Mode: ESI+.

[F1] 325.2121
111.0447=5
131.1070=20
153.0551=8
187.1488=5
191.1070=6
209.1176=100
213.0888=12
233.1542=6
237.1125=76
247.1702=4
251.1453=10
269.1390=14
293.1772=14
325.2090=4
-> Ranked ion formulas (unconfirmed): C17H29N2O4+ 0.56. Assuming C17H29N2O4+: main product ions: 247.1702 C16H23O2+, 237.1125 C13H17O4+, 233.1542 C15H21O2+, 213.0888 C9H13N2O4+, 209.1176 C12H17O3+, 191.1070 C12H15O2+, 187.1488 C14H19+, 153.0551 C8H9O3+, 131.1070 C7H15O2+, 111.0447 C6H7O2+. Observed at 5.8 min.

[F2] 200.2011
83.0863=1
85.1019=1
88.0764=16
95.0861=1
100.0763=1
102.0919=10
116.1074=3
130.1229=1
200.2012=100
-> [M+H]+ of C12H25NO; probably Dodecanamide, CCCCCCCCCCCC(N)=O or a near isomer. Class: Fatty Acyls. Estimated probability 0.82. Observed at 5.7 min.
Chance of each structure for C12H25NO [M+H]+: Dodecanamide, CCCCCCCCCCCC(N)=O: 0.82; none of these: 0.18
Annotated peaks: 200.2012 C12H26NO+ (precursor); 130.1229 C7H16NO+ (C5H10 lost); 116.1074 C6H14NO+ (C6H12 lost); 102.0919 C5H12NO+ (C7H14 lost); 100.0763 C5H10NO+; 88.0764 C4H10NO+; 83.0863 C6H11+

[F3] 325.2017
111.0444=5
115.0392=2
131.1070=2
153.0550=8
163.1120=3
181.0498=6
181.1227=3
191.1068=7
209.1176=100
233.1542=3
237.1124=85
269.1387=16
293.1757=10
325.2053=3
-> Ion formula probably C18H29O5+. Estimated probability 0.84. Observed at 5.9 min.
Annotated peaks: 325.2053 C18H29O5+ (precursor); 293.1757 C17H25O4+ (CH4O lost); 269.1387 C14H21O5+ (C4H8 lost); 237.1124 C13H17O4+ (C5H12O lost); 209.1176 C12H17O3+; 191.1068 C12H15O2+; 181.0498 C9H9O4+; 153.0550 C8H9O3+; 111.0444 C6H7O2+

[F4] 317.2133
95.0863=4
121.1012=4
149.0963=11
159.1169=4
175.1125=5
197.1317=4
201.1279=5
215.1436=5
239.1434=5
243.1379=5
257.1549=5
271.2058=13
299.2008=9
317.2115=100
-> Ion formula probably C20H29O3+. This scan alone may not settle the call. Estimated probability 0.83. Observed at 6.0 min.
Annotated peaks: 317.2115 C20H29O3+ (precursor); 299.2008 C20H27O2+ (H2O lost); 271.2058 C19H27O+ (CH2O2 lost); 257.1549 C17H21O2+ (C3H8O lost); 243.1379 C16H19O2+ (C4H10O lost); 239.1434 C17H19O+ (C3H10O2 lost); 215.1436 C15H19O+; 201.1279 C14H17O+; 175.1125 C12H15O+; 159.1169 C12H15+; 149.0963 C10H13O+; 121.1012 C9H13+; 95.0863 C7H11+

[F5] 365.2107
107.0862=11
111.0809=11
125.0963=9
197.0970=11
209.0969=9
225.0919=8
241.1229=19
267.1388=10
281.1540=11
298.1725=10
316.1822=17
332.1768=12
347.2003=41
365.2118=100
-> Ion formula probably C24H29O3+. Estimated probability 0.61. Observed at 6.0 min.
Annotated peaks: 365.2118 C24H29O3+ (precursor); 316.1822 C23H24O+•; 298.1725 C23H22+•; 281.1540 C19H21O2+ (C5H8O lost); 267.1388 C18H19O2+ (C6H10O lost); 241.1229 C16H17O2+; 225.0919 C15H13O2+; 209.0969 C15H13O+; 197.0970 C14H13O+; 125.0963 C8H13O+; 111.0809 C7H11O+; 107.0862 C8H11+

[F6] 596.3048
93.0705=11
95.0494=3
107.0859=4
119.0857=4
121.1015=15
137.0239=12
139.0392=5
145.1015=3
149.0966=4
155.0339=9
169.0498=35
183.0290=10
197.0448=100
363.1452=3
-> Ranked ion formulas (unconfirmed): C30H46NO11+ 0.12. By mass alone: 121.1015 C9H13+, 93.0705 C7H9+. Observed at 5.7 min.

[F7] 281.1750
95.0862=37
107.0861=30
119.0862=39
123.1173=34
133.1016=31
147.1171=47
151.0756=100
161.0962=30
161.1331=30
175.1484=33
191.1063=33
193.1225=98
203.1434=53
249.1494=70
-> Ion formula C16H25O4+; adduct and structure open. This scan alone may not settle the call. Estimated probability 0.98. Observed at 5.7 min.
Annotated peaks: 249.1494 C15H21O3+ (CH4O lost); 203.1434 C14H19O+ (C2H6O3 lost); 193.1225 C12H17O2+ (C4H8O2 lost); 175.1484 C13H19+; 161.1331 C12H17+; 161.0962 C11H13O+; 151.0756 C9H11O2+; 147.1171 C11H15+; 133.1016 C10H13+; 123.1173 C9H15+; 119.0862 C9H11+; 107.0861 C8H11+; 95.0862 C7H11+

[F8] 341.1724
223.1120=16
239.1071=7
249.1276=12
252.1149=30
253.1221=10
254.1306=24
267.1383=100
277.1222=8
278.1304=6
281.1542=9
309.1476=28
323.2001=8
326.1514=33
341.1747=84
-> Ranked ion formulas (unconfirmed): C19H26NaO4+ 0.19. Losses from the precursor: CH4O to 309.1476. Observed at 5.6 min.

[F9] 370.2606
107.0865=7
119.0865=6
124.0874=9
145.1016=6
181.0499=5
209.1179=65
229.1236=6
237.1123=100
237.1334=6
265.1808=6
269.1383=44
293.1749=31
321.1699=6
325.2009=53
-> Ion formula probably C20H36NO5+. Estimated probability 0.58. Observed at 5.9 min.
Annotated peaks: 325.2009 C18H29O5+ (C2H7N lost); 293.1749 C17H25O4+ (C3H11NO lost); 269.1383 C14H21O5+; 265.1808 C16H25O3+; 209.1179 C12H17O3+; 181.0499 C9H9O4+; 145.1016 C11H13+; 119.0865 C9H11+; 107.0865 C8H11+

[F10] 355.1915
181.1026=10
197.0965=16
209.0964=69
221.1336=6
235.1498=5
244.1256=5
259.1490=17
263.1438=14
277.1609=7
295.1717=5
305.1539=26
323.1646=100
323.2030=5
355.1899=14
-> Ion formula probably C22H27O4+. Estimated probability 0.82. Observed at 6.0 min.
Annotated peaks: 355.1899 C22H27O4+ (precursor); 323.1646 C21H23O3+ (CH4O lost); 305.1539 C21H21O2+ (CH6O2 lost); 295.1717 C20H23O2+ (C2H4O2 lost); 277.1609 C20H21O+ (C2H6O3 lost); 263.1438 C19H19O+ (C3H8O3 lost); 259.1490 C20H19+ (C2H8O4 lost); 235.1498 C18H19+; 221.1336 C17H17+; 209.0964 C15H13O+; 197.0965 C14H13O+; 181.1026 C14H13+

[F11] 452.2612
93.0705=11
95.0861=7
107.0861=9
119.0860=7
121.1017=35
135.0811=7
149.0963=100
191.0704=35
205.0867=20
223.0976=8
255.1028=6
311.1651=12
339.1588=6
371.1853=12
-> By mass alone: 135.0811 C9H11O+, 121.1017 C9H13+, 119.0860 C9H11+, 107.0861 C8H11+, 95.0861 C7H11+, 93.0705 C7H9+. Observed at 5.8 min.

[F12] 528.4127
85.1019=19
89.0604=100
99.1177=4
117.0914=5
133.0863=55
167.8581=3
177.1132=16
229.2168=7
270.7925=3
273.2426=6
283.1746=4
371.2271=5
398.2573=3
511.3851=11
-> Tentatively CCCCCCCCCCOCCOCCOCCOCCOCCOCCOCCOCCO or a related isomer (C26H54O9, [M+NH4]+). Class: Organooxygen compounds. Estimated probability 0.60. Observed at 6.0 min.
Chance of each structure for C26H54O9 [M+NH4]+: CCCCCCCCCCOCCOCCOCCOCCOCCOCCOCCOCCO: 0.60; none of these: 0.40
Annotated peaks: 511.3851 C26H55O9+ (NH3 lost); 273.2426 C16H33O3+; 229.2168 C14H29O2+; 177.1132 C8H17O4+; 133.0863 C6H13O3+; 117.0914 C6H13O2+; 99.1177 C7H15+; 89.0604 C4H9O2+; 85.1019 C6H13+

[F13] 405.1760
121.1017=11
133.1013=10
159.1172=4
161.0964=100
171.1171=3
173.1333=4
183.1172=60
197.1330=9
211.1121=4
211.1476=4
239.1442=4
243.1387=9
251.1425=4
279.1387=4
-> By mass alone: 133.1013 C10H13+, 121.1017 C9H13+. Observed at 6.0 min.

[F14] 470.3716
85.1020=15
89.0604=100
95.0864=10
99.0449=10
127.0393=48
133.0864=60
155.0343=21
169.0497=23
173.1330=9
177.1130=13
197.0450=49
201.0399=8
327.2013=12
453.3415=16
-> Ion formula probably C23H52NO8+. This scan alone may not settle the call. Estimated probability 0.67. Observed at 5.6 min.
Chance of each structure for C23H48O8 [M+NH4]+: CCCCCCCCCOCCOCCOCCOCCOCCOCCOCCO: 0.38; none of these: 0.62
Annotated peaks: 327.2013 C14H31O8+; 177.1130 C8H17O4+; 173.1330 C13H17+; 169.0497 C8H9O4+; 155.0343 C7H7O4+; 133.0864 C6H13O3+; 127.0393 C6H7O3+; 99.0449 C5H7O2+; 95.0864 C7H11+; 89.0604 C4H9O2+; 85.1020 C6H13+

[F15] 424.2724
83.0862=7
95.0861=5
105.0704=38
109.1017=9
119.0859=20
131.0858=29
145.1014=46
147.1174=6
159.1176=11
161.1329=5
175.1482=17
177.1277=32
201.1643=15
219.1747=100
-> Ranked ion formulas (unconfirmed): C20H42NO6S+ 0.14. By mass alone: 161.1329 C12H17+, 159.1176 C12H15+, 147.1174 C11H15+, 145.1014 C11H13+, 131.0858 C10H11+, 119.0859 C9H11+, 109.1017 C8H13+, 105.0704 C8H9+, 95.0861 C7H11+, 83.0862 C6H11+. Observed at 5.9 min.

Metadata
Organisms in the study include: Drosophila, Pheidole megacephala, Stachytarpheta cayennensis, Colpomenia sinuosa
Mass spectrometer: Q Exactive
Method: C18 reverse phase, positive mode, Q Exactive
Material: seawater dissolved organic matter
Extract: methanol (100%)
Latitude and longitude as deposited: 21.63 N, 158.04 W
Data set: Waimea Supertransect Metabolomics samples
